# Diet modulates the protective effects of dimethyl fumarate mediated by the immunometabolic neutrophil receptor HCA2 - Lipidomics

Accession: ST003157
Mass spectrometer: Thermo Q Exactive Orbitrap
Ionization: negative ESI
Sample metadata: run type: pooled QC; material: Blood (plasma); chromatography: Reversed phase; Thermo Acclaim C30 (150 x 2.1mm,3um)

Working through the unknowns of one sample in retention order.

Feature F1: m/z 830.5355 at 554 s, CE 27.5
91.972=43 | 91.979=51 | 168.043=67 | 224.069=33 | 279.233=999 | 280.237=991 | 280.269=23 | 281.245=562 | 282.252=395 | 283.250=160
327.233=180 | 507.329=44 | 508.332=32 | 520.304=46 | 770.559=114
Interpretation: Tentative composition C47H77NO9P-. This ion alone may not settle the call. Some main peaks are unassigned, so the spectrum may be mixed. The spectrum may be mixed.

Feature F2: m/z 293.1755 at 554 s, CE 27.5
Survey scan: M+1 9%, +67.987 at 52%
51.926=99 | 91.978=320 | 103.137=109 | 192.117=131 | 193.160=644 C13H21O- (loss of C4H4O3) | 220.147=264 | 221.155=999 C14H21O2- (loss of C3H4O2) | 236.105=696 | 249.187=307 C16H25O2- (loss of CO2) | 293.179=427 C17H25O4- precursor
Interpretation: Likely CC(C)(C)C1=CC(O)(CCC(=O)O)C=C(C(C)(C)C)C1=O or a close isomer (C17H26O4, [M-H]-).
Chance of each structure for C17H26O4 [M-H]-: CC(C)(C)C1=CC(O)(CCC(=O)O)C=C(C(C)(C)C)C1=O: 0.43; not listed: 0.57

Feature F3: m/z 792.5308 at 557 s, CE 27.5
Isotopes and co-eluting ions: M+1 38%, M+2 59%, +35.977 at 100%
68.887=45 | 91.974=169 | 143.031=47 | 255.233=351 C16H31O2- | 259.242=58 C19H31- | 279.233=999 C18H31O2- | 281.249=193 C18H33O2- | 303.233=350 C20H31O2- | 329.246=91 | 605.856=56
742.541=87
Interpretation: A weak lead: PC 34:2, C42H80NO8P, [M+Cl]-.

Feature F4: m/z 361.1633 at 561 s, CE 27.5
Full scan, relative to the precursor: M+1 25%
60.059=58 | 91.972=131 | 97.070=50 | 111.853=53 | 120.063=57 | 137.841=54 | 193.073=59 C7H13O6- (loss of C11H13Na) | 220.148=96 | 221.155=654 | 236.106=999
293.175=330 | 306.792=65 | 309.781=64 | 353.061=61
Interpretation: Tentative composition C18H26NaO6-. This ion alone may not settle the call.

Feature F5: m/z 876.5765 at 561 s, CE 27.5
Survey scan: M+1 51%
91.971=222 | 91.976=999 | 134.993=204 C3H3O6- | 229.767=228 | 249.781=217 | 254.950=210 | 281.225=269 C14H34O3P- | 281.253=277 | 283.266=666 C18H35O2- | 338.413=197
Interpretation: A weak lead: PC 40:7, C48H82NO8P, [M+HCOO]-.

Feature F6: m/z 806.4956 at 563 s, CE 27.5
91.978=630 | 98.083=160 | 131.847=182 | 255.234=855 C16H31O2- | 256.238=224 | 279.233=262 | 280.236=536 | 281.241=512 | 283.243=564 | 303.234=956
305.988=199 | 327.235=999 C22H31O2- | 471.793=222 | 496.303=306
Interpretation: Tentative composition C42H74NNaO10P-. The spectrum may be mixed.

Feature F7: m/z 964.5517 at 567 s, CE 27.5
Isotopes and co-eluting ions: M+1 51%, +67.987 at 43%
91.977=156 | 102.107=38 | 112.987=999 | 125.011=41 C2H5O6- | 127.881=38 | 139.964=39 | 194.875=40 | 614.641=48
Interpretation: Tentative composition C49H82F3NO12P-. This ion alone may not settle the call.

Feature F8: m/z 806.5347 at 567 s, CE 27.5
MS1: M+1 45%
91.972=548 | 91.979=478 | 153.173=106 | 255.234=509 C16H31O2- | 259.243=133 C19H31- | 279.233=160 C18H31O2- | 280.236=271 | 283.244=265 C21H31- | 303.233=999 C20H31O2- | 327.233=432
327.799=126 | 370.054=114 | 548.749=143 | 553.442=129 C33H62O4P- | 582.983=142 | 806.539=168 C45H77NO9P- precursor
Interpretation: Likely formula C45H78NO9P ([M-H]-, ion C45H77NO9P-). Likely class: Glycerophospholipids. This scan alone may not settle the call.
Chance of each structure for C45H78NO9P [M-H]-: CCC=CCC=CCC=CCC=CCCCCCCC(=O)OCC(COP(=O)(O)OCCNC(=O)CCCCCCCCCC=CCCCCCC)OC(C)=O: 0.07; CCCCCC=CCC=CCC=CCC=CCCCC(=O)OC(COC(C)=O)COP(=O)(O)OCCNC(=O)CCCCCCCCCC=CCCCCCC: 0.04; CCC=CCC=CCC=CCC=CCCCCCCC(=O)OCC(COP(=O)(O)OCCNC(=O)CCCCC)OC(=O)CCCCCCCC=CCCCC: 0.04; not listed: 0.85

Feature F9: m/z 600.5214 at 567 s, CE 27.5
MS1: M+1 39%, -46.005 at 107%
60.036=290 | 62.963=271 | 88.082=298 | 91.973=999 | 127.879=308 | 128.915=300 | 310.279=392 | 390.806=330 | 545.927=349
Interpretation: Tentative composition C35H70NO6-. Some main peaks are unassigned, so the spectrum may be mixed.

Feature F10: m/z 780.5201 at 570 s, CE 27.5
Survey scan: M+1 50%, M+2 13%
91.977=52 | 165.992=23 | 205.197=23 | 259.243=105 C19H31- | 269.249=42 C17H33O2- | 303.233=999 C20H31O2- | 317.690=21 | 375.232=29 | 427.718=21 | 462.264=27
494.288=76 C23H45NO8P- | 780.529=35 C43H75NO9P- precursor
Interpretation: Tentative composition C43H75NO9P-.
Chance of each structure for C43H76NO9P [M-H]-: CCCCCC=CCC=CCC=CCC=CCCCC(=O)OC(COC(C)=O)COP(=O)(O)OCCNC(=O)CCCCCCCCCCCCCCC: 0.21; CCCCCC=CCC=CCC=CCC=CCCCC(=O)OCC(COP(=O)(O)OCCNC(=O)CCCCCCCCCCCCCCC)OC(C)=O: 0.08; not listed: 0.71

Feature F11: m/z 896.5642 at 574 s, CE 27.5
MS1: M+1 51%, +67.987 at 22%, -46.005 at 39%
89.025=203 C3H5O3- | 91.977=320 | 92.012=65 | 112.987=999 C4HO4- | 114.950=67 | 144.035=70 | 196.968=77 | 314.008=81 | 450.307=73 | 579.486=93 C32H67O8-
Interpretation: Tentative composition C48H83NO12P-. This ion alone may not settle the call.

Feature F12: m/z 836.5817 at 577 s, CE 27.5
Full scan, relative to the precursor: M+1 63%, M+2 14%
73.030=58 C3H5O2- | 91.973=178 | 91.979=121 | 114.140=56 | 175.149=95 C13H19- | 229.196=67 C17H25- | 255.235=78 C16H31O2- | 283.243=590 C21H31- | 327.233=999 | 336.773=66
448.321=82 | 466.329=354 C23H49NO6P- | 776.570=148
Interpretation: Likely the lipid PC O-38:6 (C46H82NO7P, [M+HCOO]-).

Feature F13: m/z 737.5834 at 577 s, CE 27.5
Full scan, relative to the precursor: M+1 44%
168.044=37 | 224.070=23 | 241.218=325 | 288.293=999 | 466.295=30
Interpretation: Candidate ion formulas, none certain: C39H82N2O8P- 0.28; C39H81N2O10- 0.10.

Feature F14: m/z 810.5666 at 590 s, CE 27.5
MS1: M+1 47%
91.973=48 | 91.979=24 | 152.997=24 | 224.070=23 | 259.242=72 C19H31- | 283.264=54 C18H35O2- | 303.233=999 C20H31O2- | 446.304=48 C23H45NO5P- | 464.314=138 C23H47NO6P- | 750.544=35
Interpretation: A weak lead: PC O-36:5, C44H80NO7P, [M+HCOO]-.

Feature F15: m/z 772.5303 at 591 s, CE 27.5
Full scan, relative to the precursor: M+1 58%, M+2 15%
59.014=117 C2H3O2- | 91.975=663 | 125.955=121 | 229.197=136 C17H25- | 269.712=128 | 283.244=714 C21H31- | 327.233=999 | 384.108=123 | 462.301=632
Interpretation: A weak lead: PE O-40:8, C45H76NO7P, [M-H]-.

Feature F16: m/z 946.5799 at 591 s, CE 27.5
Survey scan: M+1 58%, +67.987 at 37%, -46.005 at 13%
69.042=82 | 91.975=382 | 112.987=999 C4HO4- | 122.972=87 | 162.148=98 | 183.167=97 | 222.928=93 C4O9P- | 239.726=89 | 464.237=111 | 631.093=109
Interpretation: Tentative composition C52H85NO12P-. This scan alone may not settle the call.

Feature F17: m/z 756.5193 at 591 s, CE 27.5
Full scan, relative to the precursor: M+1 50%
53.021=22 | 91.974=139 | 127.858=30 | 152.106=28 | 238.055=30 | 267.233=41 C17H31O2- | 269.249=112 C17H33O2- | 279.233=999 C18H31O2- | 281.249=65 C18H33O2- | 343.888=34
442.164=30 | 494.287=36
Interpretation: Likely formula C41H76NO9P ([M-H]-, ion C41H75NO9P-). Likely class: Glycerophospholipids.

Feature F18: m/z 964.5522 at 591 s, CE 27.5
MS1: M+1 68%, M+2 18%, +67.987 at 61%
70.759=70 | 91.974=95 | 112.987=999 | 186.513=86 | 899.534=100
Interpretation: Tentative composition C49H82F3NO12P-. This ion alone may not settle the call.

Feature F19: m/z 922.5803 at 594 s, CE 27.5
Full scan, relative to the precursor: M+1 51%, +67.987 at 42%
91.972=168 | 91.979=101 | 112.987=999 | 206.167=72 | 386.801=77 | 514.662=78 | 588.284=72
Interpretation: Tentative composition C48H86NNaO12P-. This ion alone may not settle the call.
